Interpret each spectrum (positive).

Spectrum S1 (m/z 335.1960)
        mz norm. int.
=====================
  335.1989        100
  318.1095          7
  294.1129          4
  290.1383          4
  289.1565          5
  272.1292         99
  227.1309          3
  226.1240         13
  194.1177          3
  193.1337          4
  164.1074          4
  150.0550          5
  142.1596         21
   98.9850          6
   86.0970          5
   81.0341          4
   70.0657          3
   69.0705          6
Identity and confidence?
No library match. Ranked ion formulas (unconfirmed): C18H27N2O4+, score 0.40. Low-mass fragments fit 142.1596 C9H20N+, 86.0970 C5H12N+, 69.0705 C5H9+. tR 579 s.

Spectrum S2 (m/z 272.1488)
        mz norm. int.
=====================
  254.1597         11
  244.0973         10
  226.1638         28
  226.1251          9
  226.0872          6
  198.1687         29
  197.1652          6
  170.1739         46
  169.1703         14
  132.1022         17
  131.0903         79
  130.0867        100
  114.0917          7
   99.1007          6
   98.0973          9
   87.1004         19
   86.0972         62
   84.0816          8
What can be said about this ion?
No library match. No confident formula. Low-mass fragments fit 132.1022 C6H14NO2+, 130.0867 C6H12NO2+, 114.0917 C6H12NO+, 98.0973 C6H12N+, 86.0972 C5H12N+, 84.0816 C5H10N+. Commonly read as 86.0972 (leucine or isoleucine immonium), though other structures fit. tR 579 s.

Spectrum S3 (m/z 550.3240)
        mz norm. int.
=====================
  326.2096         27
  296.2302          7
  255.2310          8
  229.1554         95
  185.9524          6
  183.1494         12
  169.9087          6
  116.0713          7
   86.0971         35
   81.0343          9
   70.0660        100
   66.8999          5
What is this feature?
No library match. No confident formula. Low-mass fragments fit 116.0713 C5H10NO2+, 86.0971 C5H12N+, 81.0343 C5H5O+. Commonly read as 86.0971 (leucine or isoleucine immonium), though other structures fit. tR 578 s.

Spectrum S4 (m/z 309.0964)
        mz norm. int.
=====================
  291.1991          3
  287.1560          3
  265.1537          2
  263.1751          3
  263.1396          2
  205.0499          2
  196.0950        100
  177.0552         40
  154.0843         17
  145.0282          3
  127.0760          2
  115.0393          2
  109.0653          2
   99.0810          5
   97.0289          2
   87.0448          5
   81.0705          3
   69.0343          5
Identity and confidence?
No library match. No confident formula. Precursor loses C5H8O4 to 177.0552. Low-mass fragments fit 69.0343 C4H5O+. tR 578 s.

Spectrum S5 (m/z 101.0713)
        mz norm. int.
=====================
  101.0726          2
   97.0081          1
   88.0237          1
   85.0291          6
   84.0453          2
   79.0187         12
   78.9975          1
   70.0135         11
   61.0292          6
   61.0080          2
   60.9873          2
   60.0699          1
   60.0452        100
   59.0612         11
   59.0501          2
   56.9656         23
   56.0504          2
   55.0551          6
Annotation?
Ion formula probably C4H9N2O+. Possibly formed in the source. tR 579 s.
Peaks:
  59.0612 C2H7N2+
  60.0452 C2H6NO+

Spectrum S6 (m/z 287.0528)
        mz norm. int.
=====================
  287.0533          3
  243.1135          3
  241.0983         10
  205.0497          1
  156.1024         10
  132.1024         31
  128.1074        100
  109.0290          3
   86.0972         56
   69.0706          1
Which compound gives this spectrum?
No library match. No confident formula. Low-mass fragments fit 86.0972 C5H12N+. Commonly read as 86.0972 (leucine or isoleucine immonium), though other structures fit. tR 578 s.

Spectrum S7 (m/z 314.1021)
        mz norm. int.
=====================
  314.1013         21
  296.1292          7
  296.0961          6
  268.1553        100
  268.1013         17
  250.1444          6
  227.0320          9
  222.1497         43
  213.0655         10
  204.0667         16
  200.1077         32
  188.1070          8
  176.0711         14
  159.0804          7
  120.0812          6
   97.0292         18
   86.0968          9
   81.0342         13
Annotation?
Ion formula probably C17H16NO5+. This ion alone may not settle the call. tR 578 s.

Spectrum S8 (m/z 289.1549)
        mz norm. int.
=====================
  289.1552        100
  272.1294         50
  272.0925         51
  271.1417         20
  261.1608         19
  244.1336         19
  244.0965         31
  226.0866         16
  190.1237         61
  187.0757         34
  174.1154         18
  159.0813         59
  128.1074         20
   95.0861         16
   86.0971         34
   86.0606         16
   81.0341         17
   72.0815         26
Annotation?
C16H21N2O3+; most likely C16H20N2O3 as [M+H]+. No structure assigned. tR 579 s.
Peaks:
  72.0815 C4H10N+
  81.0341 C5H5O+
  86.0606 C4H8NO+
  86.0971 C5H12N+
  95.0861 C7H11+
  128.1074 C7H14NO+
  159.0813 C11H11O+
  174.1154 C11H14N2+•
  187.0757 C12H11O2+
  190.1237 C12H16NO+
  226.0866 C14H12NO2+
  244.1336 C15H18NO2+
  261.1608 C15H21N2O2+
  272.1294 C16H18NO3+
  289.1552 C16H21N2O3+ precursor

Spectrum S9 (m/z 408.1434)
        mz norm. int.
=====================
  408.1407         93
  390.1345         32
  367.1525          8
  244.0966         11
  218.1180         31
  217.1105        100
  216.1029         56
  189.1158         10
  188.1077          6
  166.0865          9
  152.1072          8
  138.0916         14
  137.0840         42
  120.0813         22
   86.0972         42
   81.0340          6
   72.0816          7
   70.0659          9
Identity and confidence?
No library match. Ranked ion formulas (unconfirmed): C23H22NO6+, score 0.75; C15H26N3O8S+, score 0.18. Under C23H22NO6+: fragments: 390.1345 C23H20NO5+, 218.1180 C13H16NO2+, 216.1029 C13H14NO2+, 188.1077 C12H14NO+, 166.0865 C9H12NO2+, 152.1072 C9H14NO+, 138.0916 C8H12NO+, 120.0813 C8H10N+, 86.0972 C5H12N+, 81.0340 C5H5O+, 72.0816 C4H10N+, 70.0659 C4H8N+. Precursor loses H2O to 390.1345. tR 579 s.

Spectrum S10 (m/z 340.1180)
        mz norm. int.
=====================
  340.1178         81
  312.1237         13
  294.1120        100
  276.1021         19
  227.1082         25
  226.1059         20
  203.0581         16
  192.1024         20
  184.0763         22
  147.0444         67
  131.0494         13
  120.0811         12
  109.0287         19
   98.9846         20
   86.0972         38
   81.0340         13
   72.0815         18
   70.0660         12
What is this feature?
Composition C19H18NO5+; not identified further. Likely class: Carboxylic acids and derivatives. tR 579 s.
Peaks:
  70.0660 C4H8N+
  72.0815 C4H10N+
  81.0340 C5H5O+
  109.0287 C6H5O2+
  120.0811 C8H10N+
  131.0494 C9H7O+
  147.0444 C9H7O2+
  184.0763 C12H10NO+
  192.1024 C11H14NO2+
  203.0581 C11H9NO3+•
  227.1082 C15H15O2+
  312.1237 C18H18NO4+
  340.1178 C19H18NO5+ precursor

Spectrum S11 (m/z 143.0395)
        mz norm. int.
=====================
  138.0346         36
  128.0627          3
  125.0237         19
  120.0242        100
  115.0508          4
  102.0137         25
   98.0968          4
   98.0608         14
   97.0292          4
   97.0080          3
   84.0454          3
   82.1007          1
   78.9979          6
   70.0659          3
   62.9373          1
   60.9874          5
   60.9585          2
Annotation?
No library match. No confident formula. Low-mass fragments fit 98.0608 C5H8NO+. tR 579 s.

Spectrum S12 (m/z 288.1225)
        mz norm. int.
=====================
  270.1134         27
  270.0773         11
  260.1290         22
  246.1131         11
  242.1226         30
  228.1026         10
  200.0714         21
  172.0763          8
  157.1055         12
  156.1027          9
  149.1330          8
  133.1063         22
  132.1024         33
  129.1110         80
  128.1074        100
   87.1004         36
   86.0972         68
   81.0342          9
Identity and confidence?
C16H18NO4+; most likely C16H17NO4 as [M+H]+. No structure assigned. tR 578 s.

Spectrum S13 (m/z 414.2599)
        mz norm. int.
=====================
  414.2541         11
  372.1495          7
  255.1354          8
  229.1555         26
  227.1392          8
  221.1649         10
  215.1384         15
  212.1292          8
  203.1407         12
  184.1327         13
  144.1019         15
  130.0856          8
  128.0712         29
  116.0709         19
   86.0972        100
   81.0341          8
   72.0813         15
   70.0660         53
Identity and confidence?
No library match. No confident formula. Low-mass fragments fit 128.0712 C6H10NO2+, 116.0709 C5H10NO2+, 86.0972 C5H12N+, 81.0341 C5H5O+, 72.0813 C4H10N+. Commonly read as 86.0972 (leucine or isoleucine immonium), though other structures fit. tR 578 s.

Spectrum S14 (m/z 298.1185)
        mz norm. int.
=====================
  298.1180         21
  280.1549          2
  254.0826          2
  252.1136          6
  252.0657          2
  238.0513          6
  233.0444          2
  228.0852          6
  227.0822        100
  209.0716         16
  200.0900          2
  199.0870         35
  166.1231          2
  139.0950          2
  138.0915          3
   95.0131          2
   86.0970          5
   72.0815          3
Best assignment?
Tentatively Cc1nc(C(=O)NC(C)C(=O)O)cc2c1[nH]c1ccccc12 (C16H15N3O3, [M+H]+). tR 579 s.
Structure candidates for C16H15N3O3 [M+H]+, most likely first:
  Cc1nc(C(=O)NC(C)C(=O)O)cc2c1[nH]c1ccccc12: 56%
  none of these: 44%
Peaks:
  199.0870 C12H11N2O+
  209.0716 C13H9N2O+
  227.0822 C13H11N2O2+
  238.0513 C14H8NO3+
  252.1136 C15H14N3O+
  298.1180 C16H16N3O3+ precursor

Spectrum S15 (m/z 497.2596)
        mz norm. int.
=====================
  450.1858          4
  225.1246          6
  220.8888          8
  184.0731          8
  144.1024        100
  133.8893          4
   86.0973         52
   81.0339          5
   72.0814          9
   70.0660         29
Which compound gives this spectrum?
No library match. No confident formula. Low-mass fragments fit 144.1024 C7H14NO2+, 86.0973 C5H12N+, 81.0339 C5H5O+, 72.0814 C4H10N+. tR 579 s.

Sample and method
Source given for the study: cereal vinegar sediment (food)
MS platform: Q Exactive HF-X
Extract: 80% methanol
Material: cereal vinegar sediment
Method: positive mode, HSS T3, Q Exactive HF-X
Data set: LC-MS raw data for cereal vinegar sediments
